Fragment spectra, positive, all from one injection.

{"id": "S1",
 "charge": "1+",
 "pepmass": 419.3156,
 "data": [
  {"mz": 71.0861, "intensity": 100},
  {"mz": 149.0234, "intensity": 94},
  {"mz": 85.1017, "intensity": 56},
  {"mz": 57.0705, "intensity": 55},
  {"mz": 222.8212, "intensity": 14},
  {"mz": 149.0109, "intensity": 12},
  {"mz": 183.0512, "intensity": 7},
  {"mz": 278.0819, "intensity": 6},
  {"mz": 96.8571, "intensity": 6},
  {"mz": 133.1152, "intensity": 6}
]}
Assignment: Ion C26H43O4+, likely [M+H]+ of C26H42O4; structure open. Class: Benzene and substituted derivatives. Elutes at 0.6 min.
Ranked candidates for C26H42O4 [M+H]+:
- Diisononyl phthalate, CC(C)CCCCCCOC(=O)c1ccccc1C(=O)OCCCCCCC(C)C: 0.30
- Bis(3,5,5-trimethylhexyl) phthalate, CC(CCOC(=O)c1ccccc1C(=O)OCCC(C)CC(C)(C)C)CC(C)(C)C: 0.05
- bis(2,4-dimethylheptyl) benzene-1,2-dicarboxylate, CCCC(C)CC(C)COC(=O)c1ccccc1C(=O)OCC(C)CC(C)CCC: 0.03
- not listed: 0.62

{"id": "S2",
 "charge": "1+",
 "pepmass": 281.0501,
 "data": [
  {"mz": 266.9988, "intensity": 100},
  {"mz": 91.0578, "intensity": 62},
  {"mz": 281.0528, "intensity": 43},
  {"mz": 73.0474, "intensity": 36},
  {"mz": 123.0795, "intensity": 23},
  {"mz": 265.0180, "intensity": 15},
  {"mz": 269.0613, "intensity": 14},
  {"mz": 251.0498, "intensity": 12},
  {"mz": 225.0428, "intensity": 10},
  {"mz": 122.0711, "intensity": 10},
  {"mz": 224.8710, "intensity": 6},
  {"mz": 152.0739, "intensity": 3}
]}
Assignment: Likely siloxane background ion. Elutes at 0.6 min.

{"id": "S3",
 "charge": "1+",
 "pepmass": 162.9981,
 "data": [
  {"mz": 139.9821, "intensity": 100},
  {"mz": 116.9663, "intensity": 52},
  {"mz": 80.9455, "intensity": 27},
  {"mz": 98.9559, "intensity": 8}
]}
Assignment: Likely inorganic or metal-containing ion. Elutes at 0.7 min.

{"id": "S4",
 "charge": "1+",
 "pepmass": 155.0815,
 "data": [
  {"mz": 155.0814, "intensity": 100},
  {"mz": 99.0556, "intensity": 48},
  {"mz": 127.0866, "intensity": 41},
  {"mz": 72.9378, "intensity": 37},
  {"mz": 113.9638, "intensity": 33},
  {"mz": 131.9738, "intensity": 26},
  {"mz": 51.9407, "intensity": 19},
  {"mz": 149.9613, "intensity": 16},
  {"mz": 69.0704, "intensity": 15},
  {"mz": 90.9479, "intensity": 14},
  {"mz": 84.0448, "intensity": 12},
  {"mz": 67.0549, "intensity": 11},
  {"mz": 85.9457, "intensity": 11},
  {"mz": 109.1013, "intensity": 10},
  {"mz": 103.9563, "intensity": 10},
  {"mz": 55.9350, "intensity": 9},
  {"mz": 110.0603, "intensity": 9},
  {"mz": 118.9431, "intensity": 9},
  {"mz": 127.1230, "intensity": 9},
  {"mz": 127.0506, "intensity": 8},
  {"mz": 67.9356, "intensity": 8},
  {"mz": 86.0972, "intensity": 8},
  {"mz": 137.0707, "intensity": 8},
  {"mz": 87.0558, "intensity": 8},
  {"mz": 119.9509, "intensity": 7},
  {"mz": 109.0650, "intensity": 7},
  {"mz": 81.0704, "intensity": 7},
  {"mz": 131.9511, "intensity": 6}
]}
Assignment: Ion formula probably C7H11N2O2+. Elutes at 0.7 min.

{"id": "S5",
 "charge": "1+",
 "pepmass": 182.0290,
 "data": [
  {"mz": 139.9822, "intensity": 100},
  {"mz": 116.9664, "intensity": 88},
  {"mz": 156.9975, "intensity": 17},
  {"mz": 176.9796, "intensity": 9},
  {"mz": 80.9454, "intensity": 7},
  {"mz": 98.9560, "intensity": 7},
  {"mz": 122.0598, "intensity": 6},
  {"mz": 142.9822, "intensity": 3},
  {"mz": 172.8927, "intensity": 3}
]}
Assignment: Likely inorganic or metal-containing ion. Elutes at 0.7 min.

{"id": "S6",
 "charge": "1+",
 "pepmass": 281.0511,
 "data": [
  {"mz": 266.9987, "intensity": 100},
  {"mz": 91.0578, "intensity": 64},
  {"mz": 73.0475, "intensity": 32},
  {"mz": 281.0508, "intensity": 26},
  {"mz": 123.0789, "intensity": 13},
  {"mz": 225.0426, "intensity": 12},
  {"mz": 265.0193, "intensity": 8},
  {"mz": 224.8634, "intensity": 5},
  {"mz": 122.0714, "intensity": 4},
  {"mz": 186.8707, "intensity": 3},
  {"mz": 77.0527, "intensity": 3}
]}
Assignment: Likely siloxane background ion. Elutes at 0.7 min.

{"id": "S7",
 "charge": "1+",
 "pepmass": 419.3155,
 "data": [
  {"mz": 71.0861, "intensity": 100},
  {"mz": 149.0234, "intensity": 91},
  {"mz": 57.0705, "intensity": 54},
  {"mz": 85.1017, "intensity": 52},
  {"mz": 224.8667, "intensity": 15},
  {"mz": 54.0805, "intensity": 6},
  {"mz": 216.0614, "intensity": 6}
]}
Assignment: Peaks explained: 149.0234 C8H5O3+, 85.1017 C6H13+, 71.0861 C5H11+, 57.0705 C4H9+. Ion C26H43O4+, likely [M+H]+ of C26H42O4; structure open. Class: Benzene and substituted derivatives. Elutes at 0.7 min.
Ranked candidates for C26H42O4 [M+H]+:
- Diisononyl phthalate, CC(C)CCCCCCOC(=O)c1ccccc1C(=O)OCCCCCCC(C)C: 0.30
- Bis(3,5,5-trimethylhexyl) phthalate, CC(CCOC(=O)c1ccccc1C(=O)OCCC(C)CC(C)(C)C)CC(C)(C)C: 0.05
- bis(2,4-dimethylheptyl) benzene-1,2-dicarboxylate, CCCC(C)CC(C)COC(=O)c1ccccc1C(=O)OCC(C)CC(C)CCC: 0.03
- not listed: 0.62

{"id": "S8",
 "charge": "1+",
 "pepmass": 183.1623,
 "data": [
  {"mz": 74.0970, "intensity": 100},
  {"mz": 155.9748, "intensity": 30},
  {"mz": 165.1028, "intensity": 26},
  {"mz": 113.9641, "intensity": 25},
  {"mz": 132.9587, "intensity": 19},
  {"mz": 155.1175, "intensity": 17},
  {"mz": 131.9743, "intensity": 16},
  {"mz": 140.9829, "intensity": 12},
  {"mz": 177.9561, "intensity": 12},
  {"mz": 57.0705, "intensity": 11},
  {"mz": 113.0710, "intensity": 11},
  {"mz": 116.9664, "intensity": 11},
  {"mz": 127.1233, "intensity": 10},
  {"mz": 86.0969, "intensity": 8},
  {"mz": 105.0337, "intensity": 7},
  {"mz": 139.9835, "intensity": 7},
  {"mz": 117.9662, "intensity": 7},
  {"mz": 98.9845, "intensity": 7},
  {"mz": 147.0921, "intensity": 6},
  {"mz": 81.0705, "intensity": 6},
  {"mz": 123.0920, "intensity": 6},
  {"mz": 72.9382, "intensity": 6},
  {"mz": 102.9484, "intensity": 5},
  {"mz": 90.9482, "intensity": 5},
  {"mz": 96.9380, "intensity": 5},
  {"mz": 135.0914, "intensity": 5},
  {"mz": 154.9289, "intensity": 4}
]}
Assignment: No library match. No formula scored well. Small ions: 127.1233 C7H15N2+, 86.0969 C5H12N+, 74.0970 C4H12N+. Elutes at 0.7 min.

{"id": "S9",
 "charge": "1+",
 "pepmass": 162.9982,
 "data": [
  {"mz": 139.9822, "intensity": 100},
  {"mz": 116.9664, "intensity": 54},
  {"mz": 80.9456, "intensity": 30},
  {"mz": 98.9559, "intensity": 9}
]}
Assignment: Likely inorganic or metal-containing ion. Elutes at 0.8 min.

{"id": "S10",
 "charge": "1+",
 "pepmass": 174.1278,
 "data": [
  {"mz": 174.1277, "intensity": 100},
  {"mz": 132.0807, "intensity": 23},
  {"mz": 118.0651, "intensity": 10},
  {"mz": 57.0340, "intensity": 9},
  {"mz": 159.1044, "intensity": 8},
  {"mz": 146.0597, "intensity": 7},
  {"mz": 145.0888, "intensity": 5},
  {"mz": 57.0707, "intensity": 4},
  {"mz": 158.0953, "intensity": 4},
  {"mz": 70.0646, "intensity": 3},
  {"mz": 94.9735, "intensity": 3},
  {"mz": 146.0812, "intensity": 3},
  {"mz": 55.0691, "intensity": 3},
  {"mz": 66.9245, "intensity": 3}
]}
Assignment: Likely 2,2,4-Trimethyl-1,2-dihydroquinoline, CC1=CC(C)(C)Nc2ccccc21 (C12H15N, [M+H]+). Elutes at 0.8 min.
Ranked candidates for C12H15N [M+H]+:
- 2,2,4-Trimethyl-1,2-dihydroquinoline, CC1=CC(C)(C)Nc2ccccc21: 0.76
- not listed: 0.24

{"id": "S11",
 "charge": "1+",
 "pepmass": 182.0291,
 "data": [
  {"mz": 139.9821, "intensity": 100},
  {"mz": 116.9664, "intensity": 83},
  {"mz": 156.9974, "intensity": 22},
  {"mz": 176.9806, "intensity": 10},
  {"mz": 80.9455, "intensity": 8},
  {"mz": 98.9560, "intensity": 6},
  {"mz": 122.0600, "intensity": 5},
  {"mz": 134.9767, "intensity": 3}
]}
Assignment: Likely inorganic or metal-containing ion. Elutes at 0.8 min.

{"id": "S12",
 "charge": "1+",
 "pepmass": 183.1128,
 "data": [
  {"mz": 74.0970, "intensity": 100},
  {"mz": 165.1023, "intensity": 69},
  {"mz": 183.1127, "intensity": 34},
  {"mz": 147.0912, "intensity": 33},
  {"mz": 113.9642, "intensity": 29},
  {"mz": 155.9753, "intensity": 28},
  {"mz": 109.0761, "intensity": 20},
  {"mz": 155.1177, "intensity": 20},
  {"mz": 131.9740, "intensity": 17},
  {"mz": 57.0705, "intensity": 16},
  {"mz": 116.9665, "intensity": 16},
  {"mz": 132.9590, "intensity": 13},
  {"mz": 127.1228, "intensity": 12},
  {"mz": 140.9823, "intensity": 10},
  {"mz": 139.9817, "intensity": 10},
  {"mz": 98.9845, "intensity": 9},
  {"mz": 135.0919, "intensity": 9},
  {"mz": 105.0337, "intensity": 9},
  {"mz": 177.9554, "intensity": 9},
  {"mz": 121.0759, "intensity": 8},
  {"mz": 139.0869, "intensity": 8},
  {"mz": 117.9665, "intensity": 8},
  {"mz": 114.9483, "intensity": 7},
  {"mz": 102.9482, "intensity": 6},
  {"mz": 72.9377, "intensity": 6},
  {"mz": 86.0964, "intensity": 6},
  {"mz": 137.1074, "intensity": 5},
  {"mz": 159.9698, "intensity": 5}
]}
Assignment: Ion C9H15N2O2+, likely [M+H]+ of C9H14N2O2; structure open. Elutes at 0.8 min.

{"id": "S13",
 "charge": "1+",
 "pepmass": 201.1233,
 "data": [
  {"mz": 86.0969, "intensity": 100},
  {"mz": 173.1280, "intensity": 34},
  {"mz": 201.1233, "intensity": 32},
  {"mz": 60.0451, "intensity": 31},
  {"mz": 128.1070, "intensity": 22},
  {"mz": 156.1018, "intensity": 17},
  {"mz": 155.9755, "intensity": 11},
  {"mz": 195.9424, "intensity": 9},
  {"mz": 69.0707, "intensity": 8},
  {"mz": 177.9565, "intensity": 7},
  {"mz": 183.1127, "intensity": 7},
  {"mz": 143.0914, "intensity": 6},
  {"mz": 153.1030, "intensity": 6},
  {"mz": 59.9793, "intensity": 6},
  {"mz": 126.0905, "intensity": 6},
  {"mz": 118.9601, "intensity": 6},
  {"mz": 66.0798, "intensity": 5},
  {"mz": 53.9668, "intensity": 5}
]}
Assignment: Peaks explained: 173.1280 C8H17N2O2+, 86.0969 C5H12N+, 60.0451 C2H6NO+. Ion C9H17N2O3+, likely [M+H]+ of C9H16N2O3; structure open. Elutes at 0.8 min.
Ranked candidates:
- CC(C)CC1N=C(O)C(CO)N=C1O as [M+H]+: 0.30
- Cyclo-(Ile-Ser), CCC(C)C1NC(=O)C(CO)NC1=O as [M+H]+: 0.14
- Serylleucine, CC(C)CC(NC(=O)C(N)CO)C(=O)O as [M+H-H2O]+: 0.05
- not listed: 0.51

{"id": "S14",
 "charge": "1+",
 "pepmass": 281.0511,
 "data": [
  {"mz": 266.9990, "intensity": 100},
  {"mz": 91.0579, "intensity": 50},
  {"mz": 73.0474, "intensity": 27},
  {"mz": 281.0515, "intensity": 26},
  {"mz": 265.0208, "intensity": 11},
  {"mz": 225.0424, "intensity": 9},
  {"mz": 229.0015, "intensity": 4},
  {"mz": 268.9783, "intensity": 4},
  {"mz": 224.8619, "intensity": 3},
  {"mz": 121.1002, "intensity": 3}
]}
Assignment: Likely siloxane background ion. Elutes at 0.8 min.

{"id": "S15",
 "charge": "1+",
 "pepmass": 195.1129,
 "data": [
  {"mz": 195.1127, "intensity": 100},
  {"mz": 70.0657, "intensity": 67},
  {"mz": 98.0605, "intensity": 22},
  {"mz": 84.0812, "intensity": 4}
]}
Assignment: Ion C10H15N2O2+, likely [M+H]+ of C10H14N2O2; structure open. Elutes at 0.8 min.
Ranked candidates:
- O=C1C2CCCN2C(=O)C2CCCN12 as [M+H]+: 0.43
- CC1CC(N2C(=O)C(C)CC2O)NC1=O as [M+H-H2O]+ (in silico): 0.04
- not listed: 0.53

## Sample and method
Source: Escherichia coli
Mass spectrometer: Q Exactive HF
Preparation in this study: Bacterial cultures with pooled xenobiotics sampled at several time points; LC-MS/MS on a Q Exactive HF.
This injection: method: Q Exactive HF; time: time point 7
Dataset: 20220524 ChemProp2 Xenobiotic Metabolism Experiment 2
Tags: cyproconazole, Asulam, sulfamethoxazole, sulfadimethoxine
Repository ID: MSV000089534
